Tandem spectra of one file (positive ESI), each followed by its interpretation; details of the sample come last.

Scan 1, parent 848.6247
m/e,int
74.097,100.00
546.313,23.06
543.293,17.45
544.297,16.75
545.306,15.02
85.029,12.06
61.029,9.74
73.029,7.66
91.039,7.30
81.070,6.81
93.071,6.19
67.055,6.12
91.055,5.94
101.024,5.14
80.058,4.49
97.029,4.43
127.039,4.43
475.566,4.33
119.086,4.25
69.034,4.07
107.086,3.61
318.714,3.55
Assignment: By mass alone: 93.071 C7H9+, 91.055 C7H7+, 91.039 C3H7O3+, 85.029 C4H5O2+, 81.070 C6H9+, 74.097 C4H12N+, 73.029 C3H5O2+. Formula: undetermined. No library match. Observed at 700 s.

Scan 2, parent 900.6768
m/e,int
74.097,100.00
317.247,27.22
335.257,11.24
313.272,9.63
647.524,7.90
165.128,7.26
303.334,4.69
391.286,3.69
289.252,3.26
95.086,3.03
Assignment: By mass alone: 165.128 C11H17O+, 74.097 C4H12N+. Formula: undetermined. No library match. Observed at 704 s.

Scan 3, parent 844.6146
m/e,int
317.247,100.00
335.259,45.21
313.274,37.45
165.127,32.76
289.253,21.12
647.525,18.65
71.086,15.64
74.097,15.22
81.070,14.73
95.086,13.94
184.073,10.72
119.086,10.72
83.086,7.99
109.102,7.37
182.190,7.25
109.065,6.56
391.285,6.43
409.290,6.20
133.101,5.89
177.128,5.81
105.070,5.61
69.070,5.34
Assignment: By mass alone: 119.086 C9H11+, 109.102 C8H13+, 109.065 C7H9O+, 105.070 C8H9+, 95.086 C7H11+, 83.086 C6H11+, 81.070 C6H9+, 71.086 C5H11+, 69.070 C5H9+. Formula: undetermined. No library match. Observed at 704 s.

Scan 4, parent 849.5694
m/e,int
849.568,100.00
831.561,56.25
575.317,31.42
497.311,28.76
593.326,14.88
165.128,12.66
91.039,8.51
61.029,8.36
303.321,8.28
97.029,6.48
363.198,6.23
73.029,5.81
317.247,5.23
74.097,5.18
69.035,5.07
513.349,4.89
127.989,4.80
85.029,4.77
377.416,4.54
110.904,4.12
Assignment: Losses from the precursor: H2O to 831.561. By mass alone: 165.128 C11H17O+, 97.029 C5H5O2+, 91.039 C3H7O3+, 85.029 C4H5O2+, 74.097 C4H12N+, 61.029 C2H5O2+. Formula: undetermined. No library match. Observed at 714 s.

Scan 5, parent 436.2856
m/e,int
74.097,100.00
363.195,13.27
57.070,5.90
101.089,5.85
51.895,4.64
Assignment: By mass alone: 74.097 C4H12N+, 57.070 C4H9+. Formula candidates: C28H38NO3+ 0.23. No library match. Observed at 717 s.

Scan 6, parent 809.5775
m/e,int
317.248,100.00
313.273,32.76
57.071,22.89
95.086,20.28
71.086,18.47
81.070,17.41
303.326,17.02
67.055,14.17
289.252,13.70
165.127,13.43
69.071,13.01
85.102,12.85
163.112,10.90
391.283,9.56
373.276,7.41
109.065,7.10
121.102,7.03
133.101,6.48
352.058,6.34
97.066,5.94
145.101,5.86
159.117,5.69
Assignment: By mass alone: 145.101 C11H13+, 109.065 C7H9O+, 97.066 C6H9O+, 95.086 C7H11+, 85.102 C6H13+, 81.070 C6H9+, 71.086 C5H11+, 69.071 C5H9+, 57.071 C4H9+. Formula: undetermined. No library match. Observed at 719 s.

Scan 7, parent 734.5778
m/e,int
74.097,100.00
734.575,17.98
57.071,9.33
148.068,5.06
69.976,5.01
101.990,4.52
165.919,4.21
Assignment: By mass alone: 74.097 C4H12N+. Formula candidates: C40H80NO10+ 0.28. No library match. Observed at 724 s.

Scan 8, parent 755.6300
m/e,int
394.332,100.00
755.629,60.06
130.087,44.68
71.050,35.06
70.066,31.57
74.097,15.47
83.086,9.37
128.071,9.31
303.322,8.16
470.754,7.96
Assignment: By mass alone: 130.087 C6H12NO2+, 128.071 C6H10NO2+, 83.086 C6H11+, 74.097 C4H12N+, 71.050 C4H7O+, 70.066 C4H8N+. Often a marker: 70.066 (proline immonium); isomers are possible. Formula candidates: C47H83N2O5+ 0.35. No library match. Observed at 739 s.

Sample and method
Source given for the study: environmental samples
Instrument: Q Exactive HF
Study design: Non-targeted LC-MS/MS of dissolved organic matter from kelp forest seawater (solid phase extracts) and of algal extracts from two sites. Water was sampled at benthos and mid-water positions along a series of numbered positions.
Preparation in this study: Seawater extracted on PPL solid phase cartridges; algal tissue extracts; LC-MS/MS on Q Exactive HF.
Sample metadata: material: algal tissue extract; setting: kelp forest site 1
Project: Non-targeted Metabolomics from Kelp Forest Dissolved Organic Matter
